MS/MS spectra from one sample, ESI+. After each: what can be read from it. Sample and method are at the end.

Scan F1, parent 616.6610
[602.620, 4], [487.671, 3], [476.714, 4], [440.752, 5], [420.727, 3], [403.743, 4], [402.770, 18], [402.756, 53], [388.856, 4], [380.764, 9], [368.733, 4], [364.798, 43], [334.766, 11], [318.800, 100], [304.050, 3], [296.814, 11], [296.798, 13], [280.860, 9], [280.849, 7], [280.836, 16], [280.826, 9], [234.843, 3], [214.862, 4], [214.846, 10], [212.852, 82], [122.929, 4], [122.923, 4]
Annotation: Likely inorganic or metal-containing ion. Estimated probability 0.65. RT 0.4 min.

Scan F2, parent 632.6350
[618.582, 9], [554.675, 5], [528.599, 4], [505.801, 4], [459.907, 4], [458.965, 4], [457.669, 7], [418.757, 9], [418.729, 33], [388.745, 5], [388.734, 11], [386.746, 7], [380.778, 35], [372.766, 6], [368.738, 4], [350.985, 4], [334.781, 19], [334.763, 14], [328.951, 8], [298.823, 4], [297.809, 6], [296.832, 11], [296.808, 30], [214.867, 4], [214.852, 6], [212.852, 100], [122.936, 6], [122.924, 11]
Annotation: Likely inorganic or metal-containing ion. Estimated probability 0.65. RT 0.4 min.

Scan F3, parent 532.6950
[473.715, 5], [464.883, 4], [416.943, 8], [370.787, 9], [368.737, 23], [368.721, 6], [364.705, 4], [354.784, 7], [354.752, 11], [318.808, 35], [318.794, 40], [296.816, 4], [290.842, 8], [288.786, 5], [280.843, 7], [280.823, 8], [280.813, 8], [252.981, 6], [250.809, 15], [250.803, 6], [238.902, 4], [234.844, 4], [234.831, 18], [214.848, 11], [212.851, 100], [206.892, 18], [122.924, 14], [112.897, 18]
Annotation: Likely inorganic or metal-containing ion. Estimated probability 0.65. RT 0.4 min.

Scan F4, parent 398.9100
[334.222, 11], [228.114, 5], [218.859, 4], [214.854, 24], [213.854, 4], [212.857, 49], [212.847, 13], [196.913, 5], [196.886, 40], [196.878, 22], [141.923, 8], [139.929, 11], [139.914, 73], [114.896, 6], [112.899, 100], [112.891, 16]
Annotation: Likely inorganic or metal-containing ion. Estimated probability 0.65. RT 0.4 min.

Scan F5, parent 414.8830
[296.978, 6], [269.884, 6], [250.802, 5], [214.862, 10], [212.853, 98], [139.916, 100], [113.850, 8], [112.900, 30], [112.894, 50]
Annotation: Likely inorganic or metal-containing ion. Estimated probability 0.65. RT 0.4 min.

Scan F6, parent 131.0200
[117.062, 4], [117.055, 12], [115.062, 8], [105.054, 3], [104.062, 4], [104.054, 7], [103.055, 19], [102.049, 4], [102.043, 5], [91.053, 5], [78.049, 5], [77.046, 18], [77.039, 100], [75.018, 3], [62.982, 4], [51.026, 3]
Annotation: Tentative composition C2H3N4O3+. Some main peaks are unassigned, so the spectrum may be mixed. RT 1.9 min.

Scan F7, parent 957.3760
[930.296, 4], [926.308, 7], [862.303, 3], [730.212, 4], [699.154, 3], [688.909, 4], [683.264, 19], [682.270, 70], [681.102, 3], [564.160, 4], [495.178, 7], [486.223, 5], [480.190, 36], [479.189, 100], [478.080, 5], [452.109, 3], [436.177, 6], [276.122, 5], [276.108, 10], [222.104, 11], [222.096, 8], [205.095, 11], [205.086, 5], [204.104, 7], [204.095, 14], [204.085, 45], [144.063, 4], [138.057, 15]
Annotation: Tentative composition C38H61N4O24+. Estimated probability 0.56. RT 2.7 min.
Peak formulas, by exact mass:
  222.096: C8H16NO6+
  276.108: C11H18NO7+
  276.122: C15H18NO4+

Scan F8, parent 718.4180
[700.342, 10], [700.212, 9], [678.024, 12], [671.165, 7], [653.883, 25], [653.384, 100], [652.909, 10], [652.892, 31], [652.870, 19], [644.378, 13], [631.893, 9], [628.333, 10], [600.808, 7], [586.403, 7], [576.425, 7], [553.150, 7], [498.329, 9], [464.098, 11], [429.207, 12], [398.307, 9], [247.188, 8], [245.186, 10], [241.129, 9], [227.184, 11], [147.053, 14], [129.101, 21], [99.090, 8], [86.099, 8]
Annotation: Tentative composition C30H65NNaO16+. Another ion of the same compound would help confirm this. RT 4.9 min.

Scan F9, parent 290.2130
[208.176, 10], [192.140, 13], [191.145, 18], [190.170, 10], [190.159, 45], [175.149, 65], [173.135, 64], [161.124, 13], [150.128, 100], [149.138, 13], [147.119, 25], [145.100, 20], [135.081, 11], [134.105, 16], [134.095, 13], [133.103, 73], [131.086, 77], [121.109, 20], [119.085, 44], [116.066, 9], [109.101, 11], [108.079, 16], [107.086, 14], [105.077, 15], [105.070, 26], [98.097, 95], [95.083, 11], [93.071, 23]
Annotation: Tentative composition C18H28NO2+. Estimated probability 0.54. RT 5.0 min.
Peak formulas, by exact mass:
  93.071: C7H9+
  98.097: C6H12N+
  105.070: C8H9+
  107.086: C8H11+
  108.079: C7H10N+
  109.101: C8H13+
  119.085: C9H11+
  131.086: C10H11+
  135.081: C9H11O+
  145.100: C11H13+
  150.128: C10H16N+
  175.149: C13H19+
  190.159: C13H20N+
  192.140: C12H18NO+

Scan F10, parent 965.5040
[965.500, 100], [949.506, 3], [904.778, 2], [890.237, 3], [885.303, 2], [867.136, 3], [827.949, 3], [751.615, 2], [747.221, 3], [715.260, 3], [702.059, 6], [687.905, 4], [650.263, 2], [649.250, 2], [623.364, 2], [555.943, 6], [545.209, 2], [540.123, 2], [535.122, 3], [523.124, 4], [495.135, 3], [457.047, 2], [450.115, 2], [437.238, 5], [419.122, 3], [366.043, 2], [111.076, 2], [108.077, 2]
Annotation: Tentative composition C48H78NaO18+. Another ion of the same compound would help confirm this. RT 7.6 min.

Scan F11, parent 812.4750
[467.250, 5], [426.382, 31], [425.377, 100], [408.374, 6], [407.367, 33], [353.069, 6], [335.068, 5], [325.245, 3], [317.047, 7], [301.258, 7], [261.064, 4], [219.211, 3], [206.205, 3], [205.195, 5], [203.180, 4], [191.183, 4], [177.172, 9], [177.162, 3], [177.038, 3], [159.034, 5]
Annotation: Tentative composition C42H70NO14+. Estimated probability 0.62. RT 7.6 min.
Peak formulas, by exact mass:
  203.180: C15H23+
  205.195: C15H25+
  407.367: C30H47+
  425.377: C30H49O+
  467.250: C21H39O11+

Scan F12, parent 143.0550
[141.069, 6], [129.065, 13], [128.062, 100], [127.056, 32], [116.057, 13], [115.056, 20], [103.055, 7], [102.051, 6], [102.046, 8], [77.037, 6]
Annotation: Tentative composition C4H7N4O2+. Some main peaks are unassigned, so the spectrum may be mixed. RT 9.1 min.

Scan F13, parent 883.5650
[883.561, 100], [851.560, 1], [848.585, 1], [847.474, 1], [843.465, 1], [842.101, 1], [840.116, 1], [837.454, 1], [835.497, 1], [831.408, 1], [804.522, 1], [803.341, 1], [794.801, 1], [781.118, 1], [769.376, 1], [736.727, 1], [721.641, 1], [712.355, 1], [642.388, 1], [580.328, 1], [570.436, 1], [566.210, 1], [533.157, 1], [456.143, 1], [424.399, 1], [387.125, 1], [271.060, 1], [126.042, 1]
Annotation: Tentative composition C42H84NaO17+. Another ion of the same compound would help confirm this. RT 10.1 min.

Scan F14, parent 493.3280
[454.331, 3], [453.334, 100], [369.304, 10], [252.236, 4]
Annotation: Tentative composition C30H46NaO4+. Estimated probability 0.57. RT 12.3 min.
Candidates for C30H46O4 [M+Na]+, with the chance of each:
  10% 23-hydroxyganoderic acid S, CC(=CC(O)CC(C)C1CCC2(C)C3=CCC4C(C)(CCC(O)C4(C)C)C3=CCC12C)C(=O)O
  90% not listed

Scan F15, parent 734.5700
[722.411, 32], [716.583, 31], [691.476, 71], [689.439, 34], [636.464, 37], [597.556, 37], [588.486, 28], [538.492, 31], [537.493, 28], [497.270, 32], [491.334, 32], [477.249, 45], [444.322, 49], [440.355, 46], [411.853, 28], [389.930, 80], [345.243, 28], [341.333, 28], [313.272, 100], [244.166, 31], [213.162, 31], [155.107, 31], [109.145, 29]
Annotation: Tentative composition C40H81NO8P+. Estimated probability 0.61. RT 14.1 min.
Peak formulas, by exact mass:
  155.107: C9H15O2+
  213.162: C16H21+
  313.272: C19H37O3+
  345.243: C22H33O3+
  444.322: C24H47NO4P+
  636.464: C33H67NO8P+

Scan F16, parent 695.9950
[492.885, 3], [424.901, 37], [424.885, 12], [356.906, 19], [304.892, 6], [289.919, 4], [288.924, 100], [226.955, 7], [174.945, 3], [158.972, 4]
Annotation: Likely inorganic or metal-containing ion. Estimated probability 0.65. RT 16.5 min.

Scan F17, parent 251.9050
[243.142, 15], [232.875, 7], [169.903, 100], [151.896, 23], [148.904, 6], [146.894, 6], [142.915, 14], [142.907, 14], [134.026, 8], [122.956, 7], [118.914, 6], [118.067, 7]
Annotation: Likely inorganic or metal-containing ion. Estimated probability 0.65. RT 16.7 min.

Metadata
Source given for the study: cover crops
Preparation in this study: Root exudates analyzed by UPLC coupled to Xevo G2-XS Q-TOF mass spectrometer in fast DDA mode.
This injection: material: root exudate
Title: CoverCrop RootExudates LCMS/MS DDA
Tags: cover crops
